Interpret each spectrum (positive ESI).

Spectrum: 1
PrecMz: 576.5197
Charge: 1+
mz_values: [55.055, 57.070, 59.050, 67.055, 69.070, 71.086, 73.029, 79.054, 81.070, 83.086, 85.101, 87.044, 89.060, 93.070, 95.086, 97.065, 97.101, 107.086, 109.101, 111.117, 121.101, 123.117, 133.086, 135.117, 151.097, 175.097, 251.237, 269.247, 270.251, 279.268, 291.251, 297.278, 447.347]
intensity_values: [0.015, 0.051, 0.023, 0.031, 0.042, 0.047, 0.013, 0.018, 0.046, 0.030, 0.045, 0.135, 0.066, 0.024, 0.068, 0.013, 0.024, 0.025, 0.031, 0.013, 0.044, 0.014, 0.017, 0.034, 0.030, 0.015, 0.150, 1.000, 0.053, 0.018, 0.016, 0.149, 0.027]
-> Ranked ion formulas (unconfirmed): C33H70NO6+ (93% of fragment height). Top candidate: [M+NH4]+ of C33H66O6. Assuming C33H70NO6+: fragment formulas: 297.278 C19H37O2+, 269.247 C17H33O2+, 251.237 C17H31O+, 95.086 C7H11+, 87.044 C4H7O2+, 85.101 C6H13+, 81.070 C6H9+, 71.086 C5H11+, 69.070 C5H9+, 57.070 C4H9+. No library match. Eluted at 6.7 min.

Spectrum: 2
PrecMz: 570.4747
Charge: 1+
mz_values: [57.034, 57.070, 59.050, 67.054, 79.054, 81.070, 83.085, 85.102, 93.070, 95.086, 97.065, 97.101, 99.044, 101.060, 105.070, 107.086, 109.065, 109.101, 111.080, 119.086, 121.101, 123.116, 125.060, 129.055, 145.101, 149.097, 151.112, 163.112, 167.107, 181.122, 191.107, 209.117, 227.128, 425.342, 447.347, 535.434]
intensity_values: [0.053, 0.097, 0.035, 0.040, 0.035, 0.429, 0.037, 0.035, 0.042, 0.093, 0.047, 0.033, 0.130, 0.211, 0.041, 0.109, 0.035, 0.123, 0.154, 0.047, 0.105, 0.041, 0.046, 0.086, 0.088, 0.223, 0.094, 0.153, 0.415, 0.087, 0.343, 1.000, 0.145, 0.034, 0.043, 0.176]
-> Tentative composition C33H64NO6+. This ion alone may not settle the call. Eluted at 6.6 min.
Assigned peaks: 535.434: C33H59O5+ (loss of H2O + NH3) | 227.128: C12H19O4+ | 209.117: C12H17O3+ | 191.107: C12H15O2+ | 181.122: C11H17O2+ | 167.107: C10H15O2+ | 163.112: C11H15O+ | 151.112: C10H15O+ | 149.097: C10H13O+ | 145.101: C11H13+ | 129.055: C6H9O3+ | 125.060: C7H9O2+ | 123.116: C9H15+ | 119.086: C9H11+ | 111.080: C7H11O+ | 109.101: C8H13+ | 107.086: C8H11+ | 105.070: C8H9+ | 101.060: C5H9O2+ | 99.044: C5H7O2+ | 97.065: C6H9O+ | 95.086: C7H11+ | 93.070: C7H9+ | 81.070: C6H9+ | 57.070: C4H9+ | 57.034: C3H5O+

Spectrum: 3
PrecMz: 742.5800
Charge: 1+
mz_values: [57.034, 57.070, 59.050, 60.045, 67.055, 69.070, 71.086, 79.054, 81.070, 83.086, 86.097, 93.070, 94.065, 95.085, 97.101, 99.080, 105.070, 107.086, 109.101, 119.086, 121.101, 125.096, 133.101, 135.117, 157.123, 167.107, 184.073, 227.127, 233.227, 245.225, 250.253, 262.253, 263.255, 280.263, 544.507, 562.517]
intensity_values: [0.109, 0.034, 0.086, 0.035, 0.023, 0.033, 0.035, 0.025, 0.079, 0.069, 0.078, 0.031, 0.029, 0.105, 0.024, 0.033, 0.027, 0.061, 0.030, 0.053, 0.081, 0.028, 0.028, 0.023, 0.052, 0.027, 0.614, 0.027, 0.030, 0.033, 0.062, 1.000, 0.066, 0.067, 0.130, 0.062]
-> By mass alone: 157.123 C9H17O2+, 119.086 C9H11+, 107.086 C8H11+, 95.085 C7H11+, 86.097 C5H12N+, 83.086 C6H11+, 81.070 C6H9+, 59.050 C3H7O+, 57.034 C3H5O+. No formula scored well. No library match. Eluted at 6.7 min.

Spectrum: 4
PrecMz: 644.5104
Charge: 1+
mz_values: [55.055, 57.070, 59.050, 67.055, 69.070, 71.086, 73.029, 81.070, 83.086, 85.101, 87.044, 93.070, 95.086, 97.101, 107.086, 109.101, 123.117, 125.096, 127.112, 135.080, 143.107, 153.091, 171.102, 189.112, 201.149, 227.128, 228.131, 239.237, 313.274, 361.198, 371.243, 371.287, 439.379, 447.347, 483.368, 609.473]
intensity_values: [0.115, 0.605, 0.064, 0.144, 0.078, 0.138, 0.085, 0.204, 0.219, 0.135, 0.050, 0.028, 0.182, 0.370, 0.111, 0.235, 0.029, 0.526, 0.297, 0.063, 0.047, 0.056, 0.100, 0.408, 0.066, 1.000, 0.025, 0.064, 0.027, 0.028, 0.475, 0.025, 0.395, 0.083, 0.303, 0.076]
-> Likely formula C36H66O8 ([M+NH4]+, ion C36H70NO8+). Likely class: Glycerolipids. Eluted at 6.6 min.
Assigned peaks: 609.473: C36H65O7+ (loss of H2O + NH3) | 483.368: C28H51O6+ | 439.379: C27H51O4+ | 371.243: C20H35O6+ | 239.237: C16H31O+ | 227.128: C12H19O4+ | 201.149: C11H21O3+ | 189.112: C9H17O4+ | 171.102: C9H15O3+ | 153.091: C9H13O2+ | 143.107: C8H15O2+ | 127.112: C8H15O+ | 109.101: C8H13+ | 107.086: C8H11+ | 97.101: C7H13+ | 95.086: C7H11+ | 87.044: C4H7O2+ | 85.101: C6H13+ | 83.086: C6H11+ | 81.070: C6H9+ | 73.029: C3H5O2+ | 71.086: C5H11+ | 69.070: C5H9+ | 67.055: C5H7+ | 59.050: C3H7O+ | 57.070: C4H9+ | 55.055: C4H7+

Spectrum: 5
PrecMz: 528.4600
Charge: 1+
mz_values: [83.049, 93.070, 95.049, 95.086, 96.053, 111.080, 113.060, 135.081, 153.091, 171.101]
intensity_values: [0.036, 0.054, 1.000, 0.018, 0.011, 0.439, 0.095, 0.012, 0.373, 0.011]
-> Ranked ion formulas (unconfirmed): C31H62NO5+ (97% of fragment height). Assuming C31H62NO5+: main product ions: 153.091 C9H13O2+, 113.060 C6H9O2+, 111.080 C7H11O+, 95.049 C6H7O+, 93.070 C7H9+. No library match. Eluted at 6.7 min.

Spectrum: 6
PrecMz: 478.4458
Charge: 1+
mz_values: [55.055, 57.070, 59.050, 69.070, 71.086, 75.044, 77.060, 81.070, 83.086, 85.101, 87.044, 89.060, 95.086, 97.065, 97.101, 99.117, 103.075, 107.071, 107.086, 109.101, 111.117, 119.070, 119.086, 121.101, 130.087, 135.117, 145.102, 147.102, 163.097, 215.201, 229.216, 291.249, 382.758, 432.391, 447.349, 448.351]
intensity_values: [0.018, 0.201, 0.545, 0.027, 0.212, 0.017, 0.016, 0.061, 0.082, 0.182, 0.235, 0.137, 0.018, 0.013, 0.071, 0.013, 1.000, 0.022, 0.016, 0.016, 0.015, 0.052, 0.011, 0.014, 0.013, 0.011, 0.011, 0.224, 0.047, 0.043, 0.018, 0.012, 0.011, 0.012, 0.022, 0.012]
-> By mass alone: 119.070 C5H11O3+, 97.101 C7H13+, 89.060 C4H9O2+, 87.044 C4H7O2+, 85.101 C6H13+, 83.086 C6H11+, 81.070 C6H9+, 71.086 C5H11+, 59.050 C3H7O+, 57.070 C4H9+. No formula scored well. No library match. Eluted at 6.6 min.

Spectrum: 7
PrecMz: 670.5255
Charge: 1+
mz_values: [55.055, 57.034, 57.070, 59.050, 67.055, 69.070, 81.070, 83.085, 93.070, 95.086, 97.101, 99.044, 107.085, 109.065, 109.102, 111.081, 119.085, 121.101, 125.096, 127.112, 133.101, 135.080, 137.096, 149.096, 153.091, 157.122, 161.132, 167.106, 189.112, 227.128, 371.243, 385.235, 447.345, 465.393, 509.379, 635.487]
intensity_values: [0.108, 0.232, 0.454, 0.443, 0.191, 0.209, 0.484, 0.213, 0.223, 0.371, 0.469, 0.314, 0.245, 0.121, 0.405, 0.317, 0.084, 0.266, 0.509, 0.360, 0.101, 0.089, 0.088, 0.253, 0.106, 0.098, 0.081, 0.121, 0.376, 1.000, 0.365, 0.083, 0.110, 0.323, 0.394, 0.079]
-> Tentative composition C38H72NO8+. This ion alone may not settle the call. Eluted at 6.7 min.
Assigned peaks: 635.487: C38H67O7+ (loss of H2O + NH3) | 465.393: C29H53O4+ | 371.243: C20H35O6+ | 227.128: C12H19O4+ | 189.112: C9H17O4+ | 167.106: C10H15O2+ | 161.132: C12H17+ | 157.122: C9H17O2+ | 153.091: C9H13O2+ | 149.096: C10H13O+ | 137.096: C9H13O+ | 127.112: C8H15O+ | 119.085: C9H11+ | 111.081: C7H11O+ | 109.102: C8H13+ | 109.065: C7H9O+ | 107.085: C8H11+ | 99.044: C5H7O2+ | 97.101: C7H13+ | 95.086: C7H11+ | 93.070: C7H9+ | 83.085: C6H11+ | 81.070: C6H9+ | 69.070: C5H9+ | 67.055: C5H7+ | 59.050: C3H7O+ | 57.070: C4H9+ | 57.034: C3H5O+ | 55.055: C4H7+

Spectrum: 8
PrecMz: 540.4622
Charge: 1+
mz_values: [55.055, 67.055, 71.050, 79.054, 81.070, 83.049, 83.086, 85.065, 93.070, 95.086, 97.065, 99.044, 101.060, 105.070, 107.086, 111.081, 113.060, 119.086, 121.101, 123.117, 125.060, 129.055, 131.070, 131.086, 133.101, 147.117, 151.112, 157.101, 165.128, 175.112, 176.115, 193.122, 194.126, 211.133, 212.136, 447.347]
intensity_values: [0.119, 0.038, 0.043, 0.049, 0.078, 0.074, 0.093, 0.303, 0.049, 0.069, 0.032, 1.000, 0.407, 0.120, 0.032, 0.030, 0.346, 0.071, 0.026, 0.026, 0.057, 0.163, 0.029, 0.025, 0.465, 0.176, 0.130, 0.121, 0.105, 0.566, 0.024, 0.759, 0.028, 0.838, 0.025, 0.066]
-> Tentative composition C32H62NO5+. Eluted at 6.6 min.
Assigned peaks: 211.133: C12H19O3+ | 193.122: C12H17O2+ | 175.112: C12H15O+ | 165.128: C11H17O+ | 157.101: C12H13+ | 151.112: C10H15O+ | 147.117: C11H15+ | 129.055: C6H9O3+ | 125.060: C7H9O2+ | 119.086: C9H11+ | 113.060: C6H9O2+ | 105.070: C8H9+ | 101.060: C5H9O2+ | 99.044: C5H7O2+ | 95.086: C7H11+ | 93.070: C7H9+ | 85.065: C5H9O+ | 83.086: C6H11+ | 83.049: C5H7O+ | 81.070: C6H9+ | 79.054: C6H7+ | 71.050: C4H7O+ | 55.055: C4H7+

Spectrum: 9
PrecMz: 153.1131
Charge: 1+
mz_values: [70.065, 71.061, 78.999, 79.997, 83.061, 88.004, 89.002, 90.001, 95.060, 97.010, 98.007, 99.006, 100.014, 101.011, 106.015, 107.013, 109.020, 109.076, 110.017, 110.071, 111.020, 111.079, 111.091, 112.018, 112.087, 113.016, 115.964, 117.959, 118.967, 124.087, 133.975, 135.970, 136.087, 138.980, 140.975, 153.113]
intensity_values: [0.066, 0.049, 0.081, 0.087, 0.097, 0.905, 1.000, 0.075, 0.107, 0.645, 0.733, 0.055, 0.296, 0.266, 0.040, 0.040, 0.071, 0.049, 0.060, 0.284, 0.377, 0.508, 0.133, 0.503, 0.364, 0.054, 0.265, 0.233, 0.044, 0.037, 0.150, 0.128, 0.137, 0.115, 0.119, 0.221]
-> Tentative composition C7H13N4+. Much of the strong signal is not assigned to this ion. Eluted at 6.7 min.

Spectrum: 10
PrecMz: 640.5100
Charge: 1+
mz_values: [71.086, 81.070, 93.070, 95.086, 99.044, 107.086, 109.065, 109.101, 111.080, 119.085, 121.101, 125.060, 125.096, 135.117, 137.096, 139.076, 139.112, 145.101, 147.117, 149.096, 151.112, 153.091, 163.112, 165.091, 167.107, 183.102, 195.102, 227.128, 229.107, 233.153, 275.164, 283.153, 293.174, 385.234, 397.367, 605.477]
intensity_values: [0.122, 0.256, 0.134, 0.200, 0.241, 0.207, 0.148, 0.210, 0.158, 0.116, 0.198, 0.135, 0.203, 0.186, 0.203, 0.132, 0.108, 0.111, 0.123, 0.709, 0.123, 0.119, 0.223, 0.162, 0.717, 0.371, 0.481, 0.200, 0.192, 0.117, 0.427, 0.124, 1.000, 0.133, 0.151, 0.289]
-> Tentative composition C37H70NO7+. A better scan would help confirm this. Eluted at 6.7 min.
Assigned peaks: 605.477: C37H65O6+ (loss of H2O + NH3) | 397.367: C25H49O3+ | 293.174: C17H25O4+ | 283.153: C15H23O5+ | 275.164: C17H23O3+ | 233.153: C15H21O2+ | 229.107: C11H17O5+ | 227.128: C12H19O4+ | 195.102: C11H15O3+ | 183.102: C10H15O3+ | 167.107: C10H15O2+ | 165.091: C10H13O2+ | 163.112: C11H15O+ | 153.091: C9H13O2+ | 151.112: C10H15O+ | 149.096: C10H13O+ | 147.117: C11H15+ | 145.101: C11H13+ | 139.112: C9H15O+ | 139.076: C8H11O2+ | 137.096: C9H13O+ | 135.117: C10H15+ | 125.060: C7H9O2+ | 119.085: C9H11+ | 111.080: C7H11O+ | 109.101: C8H13+ | 109.065: C7H9O+ | 107.086: C8H11+ | 99.044: C5H7O2+ | 95.086: C7H11+ | 93.070: C7H9+ | 81.070: C6H9+ | 71.086: C5H11+

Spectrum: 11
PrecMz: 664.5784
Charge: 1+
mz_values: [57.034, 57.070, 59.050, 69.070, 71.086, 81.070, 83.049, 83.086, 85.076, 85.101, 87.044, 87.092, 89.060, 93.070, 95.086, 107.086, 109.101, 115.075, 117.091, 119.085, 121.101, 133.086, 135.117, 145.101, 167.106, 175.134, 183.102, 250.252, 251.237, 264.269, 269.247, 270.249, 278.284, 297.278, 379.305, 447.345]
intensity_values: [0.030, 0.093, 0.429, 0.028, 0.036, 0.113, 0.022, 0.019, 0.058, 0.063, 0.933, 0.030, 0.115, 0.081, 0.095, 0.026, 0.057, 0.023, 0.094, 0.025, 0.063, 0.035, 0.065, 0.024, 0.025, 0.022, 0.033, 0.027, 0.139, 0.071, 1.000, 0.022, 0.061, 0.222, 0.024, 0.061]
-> By mass alone: 135.117 C10H15+, 109.101 C8H13+, 95.086 C7H11+, 93.070 C7H9+, 89.060 C4H9O2+, 87.044 C4H7O2+, 85.101 C6H13+, 85.076 C4H9N2+, 81.070 C6H9+, 59.050 C3H7O+, 57.070 C4H9+. No formula scored well. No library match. Eluted at 6.6 min.

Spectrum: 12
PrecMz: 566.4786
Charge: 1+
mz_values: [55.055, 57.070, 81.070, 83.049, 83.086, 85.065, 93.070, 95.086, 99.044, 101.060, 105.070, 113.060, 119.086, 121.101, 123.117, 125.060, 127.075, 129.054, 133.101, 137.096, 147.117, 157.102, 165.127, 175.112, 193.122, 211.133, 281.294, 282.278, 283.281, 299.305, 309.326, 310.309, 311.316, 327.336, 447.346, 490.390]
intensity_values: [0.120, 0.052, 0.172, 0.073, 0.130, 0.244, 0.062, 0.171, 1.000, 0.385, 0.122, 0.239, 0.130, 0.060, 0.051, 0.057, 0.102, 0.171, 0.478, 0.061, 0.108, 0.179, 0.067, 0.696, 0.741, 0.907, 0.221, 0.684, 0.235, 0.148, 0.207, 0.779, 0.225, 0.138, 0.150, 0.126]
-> By mass alone: 157.102 C12H13+, 147.117 C11H15+, 125.060 C7H9O2+, 123.117 C9H15+, 119.086 C9H11+, 105.070 C8H9+, 95.086 C7H11+, 93.070 C7H9+, 85.065 C5H9O+, 83.086 C6H11+, 81.070 C6H9+, 57.070 C4H9+, 55.055 C4H7+. No formula scored well. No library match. Eluted at 6.6 min.

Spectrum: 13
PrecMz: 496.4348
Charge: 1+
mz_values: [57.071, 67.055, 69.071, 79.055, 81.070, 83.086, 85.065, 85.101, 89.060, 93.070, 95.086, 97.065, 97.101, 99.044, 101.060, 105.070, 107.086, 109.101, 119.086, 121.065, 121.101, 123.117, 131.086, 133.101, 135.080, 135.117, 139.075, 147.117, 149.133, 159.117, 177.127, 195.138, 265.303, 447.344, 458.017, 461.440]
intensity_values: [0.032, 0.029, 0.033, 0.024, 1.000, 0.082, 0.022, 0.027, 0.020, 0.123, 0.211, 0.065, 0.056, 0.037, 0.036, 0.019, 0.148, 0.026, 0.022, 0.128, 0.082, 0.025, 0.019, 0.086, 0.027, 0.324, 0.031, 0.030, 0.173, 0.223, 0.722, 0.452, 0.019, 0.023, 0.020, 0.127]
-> Tentative composition C30H58NO4+. Eluted at 6.6 min.
Assigned peaks: 195.138: C12H19O2+ | 177.127: C12H17O+ | 159.117: C12H15+ | 149.133: C11H17+ | 135.117: C10H15+ | 121.065: C8H9O+ | 107.086: C8H11+ | 97.101: C7H13+ | 97.065: C6H9O+ | 95.086: C7H11+ | 93.070: C7H9+ | 83.086: C6H11+ | 81.070: C6H9+

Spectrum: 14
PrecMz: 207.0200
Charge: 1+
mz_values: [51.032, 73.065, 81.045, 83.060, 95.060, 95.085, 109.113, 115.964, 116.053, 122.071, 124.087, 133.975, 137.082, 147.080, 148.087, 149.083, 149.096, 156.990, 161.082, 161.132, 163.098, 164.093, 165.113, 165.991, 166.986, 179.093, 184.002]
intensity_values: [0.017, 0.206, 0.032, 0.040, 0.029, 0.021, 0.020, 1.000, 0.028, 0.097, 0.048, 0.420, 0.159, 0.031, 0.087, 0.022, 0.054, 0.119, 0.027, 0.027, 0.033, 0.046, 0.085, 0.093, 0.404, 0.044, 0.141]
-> No formula scored well. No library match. Eluted at 6.7 min.

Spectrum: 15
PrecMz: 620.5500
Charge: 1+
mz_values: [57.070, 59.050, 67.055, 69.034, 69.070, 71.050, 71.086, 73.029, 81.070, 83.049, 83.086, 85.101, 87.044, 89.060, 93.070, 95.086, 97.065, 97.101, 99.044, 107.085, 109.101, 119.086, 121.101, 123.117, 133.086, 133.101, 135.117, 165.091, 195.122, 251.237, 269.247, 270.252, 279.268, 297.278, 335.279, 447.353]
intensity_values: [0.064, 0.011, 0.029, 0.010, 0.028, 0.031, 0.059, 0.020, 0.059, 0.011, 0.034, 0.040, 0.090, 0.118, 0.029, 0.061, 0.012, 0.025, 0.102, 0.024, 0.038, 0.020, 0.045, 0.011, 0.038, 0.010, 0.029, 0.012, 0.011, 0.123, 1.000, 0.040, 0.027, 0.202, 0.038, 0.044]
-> By mass alone: 95.086 C7H11+, 89.060 C4H9O2+, 87.044 C4H7O2+, 81.070 C6H9+, 71.086 C5H11+, 57.070 C4H9+. No formula scored well. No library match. Eluted at 6.7 min.

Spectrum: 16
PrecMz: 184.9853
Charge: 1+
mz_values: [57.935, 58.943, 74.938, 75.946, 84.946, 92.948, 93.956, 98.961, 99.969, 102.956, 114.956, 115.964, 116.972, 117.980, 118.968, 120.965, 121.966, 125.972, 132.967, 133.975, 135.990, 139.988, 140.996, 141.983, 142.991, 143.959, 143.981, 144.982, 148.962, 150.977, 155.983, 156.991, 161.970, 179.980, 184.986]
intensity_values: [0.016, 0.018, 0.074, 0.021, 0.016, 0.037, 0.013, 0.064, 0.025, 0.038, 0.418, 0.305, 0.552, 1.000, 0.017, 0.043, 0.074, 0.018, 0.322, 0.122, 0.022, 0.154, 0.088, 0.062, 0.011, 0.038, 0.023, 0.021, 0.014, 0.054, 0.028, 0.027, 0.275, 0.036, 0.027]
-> Likely inorganic or metal-containing ion. Eluted at 6.7 min.

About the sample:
Source: Homo sapiens
Instrument: Q Exactive
Extract: ethanol-water (9:1)
Clinical group: healthy
Method: C18 positive ESI, Q Exactive
Material: nasal cavity
Study: Amerindians UrbanizationGradient
Keywords: feces, urine, skin, urban
